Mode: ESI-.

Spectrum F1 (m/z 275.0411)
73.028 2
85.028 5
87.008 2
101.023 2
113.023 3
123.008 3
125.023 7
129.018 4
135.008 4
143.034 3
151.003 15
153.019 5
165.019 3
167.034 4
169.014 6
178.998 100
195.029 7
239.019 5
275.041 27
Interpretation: Tentative composition C10H11O9-. Retention time: 500 s. Collision energy 30.
Annotated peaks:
- 275.041 precursor
- 239.019 C10H7O7-
- 195.029 C9H7O5-
- 169.014 C7H5O5-
- 153.019 C7H5O4-
- 125.023 C6H5O3-
- 85.028 C4H5O2-

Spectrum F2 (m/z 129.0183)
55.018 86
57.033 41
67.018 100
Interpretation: Tentative composition C5H5O4-. Retention time: 496 s. Collision energy 30.
Annotated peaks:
- 67.018 C4H3O-
- 57.033 C3H5O-
- 55.018 C3H3O-

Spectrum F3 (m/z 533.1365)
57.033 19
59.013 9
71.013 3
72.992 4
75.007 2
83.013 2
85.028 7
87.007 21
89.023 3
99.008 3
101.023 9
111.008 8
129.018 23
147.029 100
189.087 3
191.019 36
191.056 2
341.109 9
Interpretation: Ion C18H29O18-, likely [M-H]- of C18H30O18; structure open. Retention time: 503 s. Collision energy 30.
Annotated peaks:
- 191.019 C6H7O7-
- 147.029 C5H7O5-
- 129.018 C5H5O4-
- 111.008 C5H3O3-
- 101.023 C4H5O3-
- 87.007 C3H3O3-
- 85.028 C4H5O2-
- 59.013 C2H3O2-
- 57.033 C3H5O-

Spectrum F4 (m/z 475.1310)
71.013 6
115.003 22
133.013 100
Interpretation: Tentative composition C16H27O16-. Retention time: 501 s. Collision energy 30.
Annotated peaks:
- 133.013 C4H5O5-
- 115.003 C4H3O4-
- 71.013 C3H3O2-

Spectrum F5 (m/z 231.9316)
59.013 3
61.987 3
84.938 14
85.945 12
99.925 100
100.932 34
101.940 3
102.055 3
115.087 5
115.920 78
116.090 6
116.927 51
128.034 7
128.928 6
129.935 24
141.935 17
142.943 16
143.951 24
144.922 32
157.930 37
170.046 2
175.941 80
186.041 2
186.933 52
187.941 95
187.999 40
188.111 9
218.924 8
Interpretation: Reads as inorganic or metal-containing ion. Retention time: 493 s. Collision energy 30.

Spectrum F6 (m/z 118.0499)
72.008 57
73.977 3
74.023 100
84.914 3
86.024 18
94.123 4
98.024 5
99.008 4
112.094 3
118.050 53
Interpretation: Ion C4H8NO3-, likely [M-H]- of C4H9NO3; structure open. Retention time: 496 s. Collision energy 30.
Annotated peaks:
- 118.050 precursor
- 86.024 C3H4NO2-
- 74.023 C2H4NO2-
- 72.008 C2H2NO2-
Candidates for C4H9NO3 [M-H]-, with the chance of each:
- threonine, CC(O)C(N)C(=O)O (0.25)
- 2,3-dihydroxybutanamide, CC(O)C(O)C(N)=O (0.16)
- O-methylserine, COCC(N)C(=O)O (0.09)
- none of these (0.50)

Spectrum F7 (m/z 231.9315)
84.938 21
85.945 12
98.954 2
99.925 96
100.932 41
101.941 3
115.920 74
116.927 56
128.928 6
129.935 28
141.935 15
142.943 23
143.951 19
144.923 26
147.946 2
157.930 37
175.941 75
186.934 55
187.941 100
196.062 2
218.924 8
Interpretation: Reads as inorganic or metal-containing ion. Retention time: 501 s. Collision energy 30.

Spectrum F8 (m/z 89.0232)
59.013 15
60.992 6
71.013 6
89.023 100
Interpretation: Ion C3H5O3-, likely [M-H]- of C3H6O3; structure open. Retention time: 496 s. Collision energy 30.
Annotated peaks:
- 89.023 precursor
- 71.013 C3H3O2-
- 60.992 CHO3-
- 59.013 C2H3O2-
Candidates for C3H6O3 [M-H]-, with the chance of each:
- oxetane-2,2-diol, OC1(O)CCO1 (0.09)
- cyclopropane-1,1,2-triol, OC1CC1(O)O (0.09)
- 3-(hydroxymethyl)oxiran-2-ol, OCC1OC1O (0.05)
- none of these (0.77)

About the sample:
Organism: Arabidopsis thaliana
Instrument: Thermo Q Exactive HF hybrid Orbitrap
Sample: material: plant tissue; method: HILIC amide, negative mode
Dataset: Arabidopsis Nit1 knockout metabolomics
Accession: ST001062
